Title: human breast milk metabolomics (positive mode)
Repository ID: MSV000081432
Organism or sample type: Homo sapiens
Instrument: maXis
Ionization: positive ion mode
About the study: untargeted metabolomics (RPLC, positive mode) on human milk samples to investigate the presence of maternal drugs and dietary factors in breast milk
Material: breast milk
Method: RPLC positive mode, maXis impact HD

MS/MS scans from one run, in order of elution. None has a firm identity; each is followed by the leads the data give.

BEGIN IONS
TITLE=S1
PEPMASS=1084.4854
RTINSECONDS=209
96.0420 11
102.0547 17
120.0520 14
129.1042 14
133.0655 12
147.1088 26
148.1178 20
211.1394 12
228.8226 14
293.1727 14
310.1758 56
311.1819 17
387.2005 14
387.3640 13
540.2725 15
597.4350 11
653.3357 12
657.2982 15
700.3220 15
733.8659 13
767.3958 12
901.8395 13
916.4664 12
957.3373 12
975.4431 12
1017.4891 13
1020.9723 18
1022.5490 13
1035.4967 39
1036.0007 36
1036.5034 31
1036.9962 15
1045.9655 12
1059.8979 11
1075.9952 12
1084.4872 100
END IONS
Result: By mass alone: 129.1042 C6H13N2O+, 102.0547 C4H8NO2+.

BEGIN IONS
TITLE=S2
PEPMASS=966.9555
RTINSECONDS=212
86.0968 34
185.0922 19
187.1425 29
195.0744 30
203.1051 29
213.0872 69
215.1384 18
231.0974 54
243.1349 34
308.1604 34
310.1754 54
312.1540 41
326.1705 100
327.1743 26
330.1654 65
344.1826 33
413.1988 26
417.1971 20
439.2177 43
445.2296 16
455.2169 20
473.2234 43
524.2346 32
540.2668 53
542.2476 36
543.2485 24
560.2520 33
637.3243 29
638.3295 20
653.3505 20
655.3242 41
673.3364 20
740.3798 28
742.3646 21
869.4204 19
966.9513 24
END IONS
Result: By mass alone: 86.0968 C5H12N+. Possible markers: 86.0968 (leucine or isoleucine immonium).

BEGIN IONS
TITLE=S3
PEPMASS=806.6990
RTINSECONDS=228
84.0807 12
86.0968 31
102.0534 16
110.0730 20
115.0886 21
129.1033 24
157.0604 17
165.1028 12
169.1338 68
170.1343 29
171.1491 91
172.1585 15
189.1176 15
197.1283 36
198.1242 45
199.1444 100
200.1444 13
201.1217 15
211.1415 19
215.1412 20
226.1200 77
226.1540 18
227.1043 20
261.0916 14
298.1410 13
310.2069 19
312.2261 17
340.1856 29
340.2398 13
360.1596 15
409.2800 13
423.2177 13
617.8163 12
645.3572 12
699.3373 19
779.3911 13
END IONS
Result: By mass alone: 86.0968 C5H12N+, 84.0807 C5H10N+. Possible markers: 86.0968 (leucine or isoleucine immonium).
